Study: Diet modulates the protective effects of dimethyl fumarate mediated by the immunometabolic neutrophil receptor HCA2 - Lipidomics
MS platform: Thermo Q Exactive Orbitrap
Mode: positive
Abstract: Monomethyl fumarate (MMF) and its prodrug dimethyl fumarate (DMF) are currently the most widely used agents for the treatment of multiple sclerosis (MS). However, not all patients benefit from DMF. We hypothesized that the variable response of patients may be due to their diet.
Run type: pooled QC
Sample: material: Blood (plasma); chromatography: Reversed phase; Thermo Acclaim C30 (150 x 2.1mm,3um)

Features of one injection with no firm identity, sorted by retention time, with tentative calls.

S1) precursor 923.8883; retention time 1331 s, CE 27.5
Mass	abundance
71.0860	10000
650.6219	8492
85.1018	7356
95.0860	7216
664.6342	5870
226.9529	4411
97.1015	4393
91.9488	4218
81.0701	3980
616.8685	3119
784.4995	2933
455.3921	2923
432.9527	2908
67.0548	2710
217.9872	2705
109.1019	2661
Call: Best ion formula, uncertain: C58H116NO6+. The spectrum may be mixed.

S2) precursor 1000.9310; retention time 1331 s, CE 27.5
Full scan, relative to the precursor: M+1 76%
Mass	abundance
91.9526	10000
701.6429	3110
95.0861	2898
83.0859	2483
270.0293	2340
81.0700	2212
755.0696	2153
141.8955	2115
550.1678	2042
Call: No confident formula. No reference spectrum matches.

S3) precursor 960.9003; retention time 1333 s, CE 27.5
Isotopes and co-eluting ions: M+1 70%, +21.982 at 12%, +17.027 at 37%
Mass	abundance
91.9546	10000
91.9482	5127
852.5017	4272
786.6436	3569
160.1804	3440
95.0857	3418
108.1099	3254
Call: Best ion formula, uncertain: C61H118NO6+. This scan alone may not settle the call. Some main peaks are unassigned, so the spectrum may be mixed.

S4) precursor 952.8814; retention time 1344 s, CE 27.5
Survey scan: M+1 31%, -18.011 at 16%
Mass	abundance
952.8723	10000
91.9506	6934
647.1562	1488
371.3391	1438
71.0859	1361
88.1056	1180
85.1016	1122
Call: No confident formula. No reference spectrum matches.

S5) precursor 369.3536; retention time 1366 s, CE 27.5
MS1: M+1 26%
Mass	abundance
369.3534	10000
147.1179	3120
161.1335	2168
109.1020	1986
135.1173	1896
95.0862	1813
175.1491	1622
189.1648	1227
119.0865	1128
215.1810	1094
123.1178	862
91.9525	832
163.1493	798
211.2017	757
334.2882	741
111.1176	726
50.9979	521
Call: Tentatively 5-beta-cholestan-3-beta,6-beta-diol, CC(C)CCCC(C)C1CCC2C3CC(O)C4CC(O)CCC4(C)C3CCC12C or a related isomer (C27H48O2, [M+H-2H2O]+). Likely class: Steroids and steroid derivatives.
Candidates, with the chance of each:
  Cholestan-3-One, CC(C)CCCC(C)C1CCC2C3CCC4CC(=O)CCC4(C)C3CCC12C as [M+H-H2O]+: 14%
  5-beta-cholestan-3-beta,6-beta-diol, CC(C)CCCC(C)C1CCC2C3CC(O)C4CC(O)CCC4(C)C3CCC12C as [M+H-2H2O]+: 5%
  CC(C)CCCC(C)C1CCC2C3CCC4CC(O)CC(O)C4(C)C3CCC12C as [M+H-2H2O]+: 5%
  5alpha-Hydroxycholesterol, CC(C)CCCC(C)C1CCC2C3CCC4(O)CC(O)CCC4(C)C3CCC12C as [M+H-2H2O]+: 3%
  5beta-cholestane-3alpha,7alpha-diol, CC(C)CCCC(C)C1CCC2C3C(O)CC4CC(O)CCC4(C)C3CCC12C as [M+H-2H2O]+: 3%
  not listed: 70%
Peak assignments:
  m/z 369.3534 C27H45+ (precursor)
  m/z 215.1810 C16H23+
  m/z 189.1648 C14H21+
  m/z 175.1491 C13H19+
  m/z 163.1493 C12H19+
  m/z 161.1335 C12H17+
  m/z 147.1179 C11H15+
  m/z 135.1173 C10H15+
  m/z 123.1178 C9H15+
  m/z 119.0865 C9H11+
  m/z 111.1176 C8H15+
  m/z 109.1020 C8H13+
  m/z 95.0862 C7H11+

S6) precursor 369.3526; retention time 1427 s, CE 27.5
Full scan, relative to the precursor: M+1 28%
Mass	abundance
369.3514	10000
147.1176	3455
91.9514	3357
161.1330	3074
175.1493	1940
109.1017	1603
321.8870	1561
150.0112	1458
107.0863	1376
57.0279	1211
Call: Tentatively Cholesterol, CC(C)CCCC(C)C1CCC2C3CC=C4CC(O)CCC4(C)C3CCC12C (C27H46O, [M+H-H2O]+). Likely class: Steroids and steroid derivatives. This scan alone may not settle the call.
Candidates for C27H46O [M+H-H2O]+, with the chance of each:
  Cholesterol, CC(C)CCCC(C)C1CCC2C3CC=C4CC(O)CCC4(C)C3CCC12C: 53%
  not listed: 47%
Peak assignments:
  m/z 369.3514 C27H45+ (precursor)
  m/z 175.1493 C13H19+
  m/z 161.1330 C12H17+
  m/z 147.1176 C11H15+
  m/z 109.1017 C8H13+
  m/z 107.0863 C8H11+

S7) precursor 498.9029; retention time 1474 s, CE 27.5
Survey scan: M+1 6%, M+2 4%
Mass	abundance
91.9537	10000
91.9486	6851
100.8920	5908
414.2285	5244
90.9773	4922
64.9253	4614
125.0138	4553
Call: Likely inorganic or metal-containing ion.

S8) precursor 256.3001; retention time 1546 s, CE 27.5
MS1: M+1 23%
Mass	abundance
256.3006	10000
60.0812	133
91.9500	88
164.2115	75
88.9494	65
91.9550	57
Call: The ion is C17H38N+.

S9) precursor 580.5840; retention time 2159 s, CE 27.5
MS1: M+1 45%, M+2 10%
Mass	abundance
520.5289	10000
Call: Likely inorganic or metal-containing ion.

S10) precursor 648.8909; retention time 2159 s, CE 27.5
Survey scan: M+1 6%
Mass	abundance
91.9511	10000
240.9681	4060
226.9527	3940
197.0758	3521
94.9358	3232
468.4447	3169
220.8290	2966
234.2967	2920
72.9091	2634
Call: Likely inorganic or metal-containing ion.

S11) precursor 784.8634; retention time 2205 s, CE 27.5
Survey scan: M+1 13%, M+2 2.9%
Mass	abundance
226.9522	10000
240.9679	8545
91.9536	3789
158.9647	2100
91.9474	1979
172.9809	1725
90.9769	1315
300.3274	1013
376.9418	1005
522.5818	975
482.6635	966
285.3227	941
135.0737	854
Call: Reads as salt cluster ion (C12H13O22Na12+).
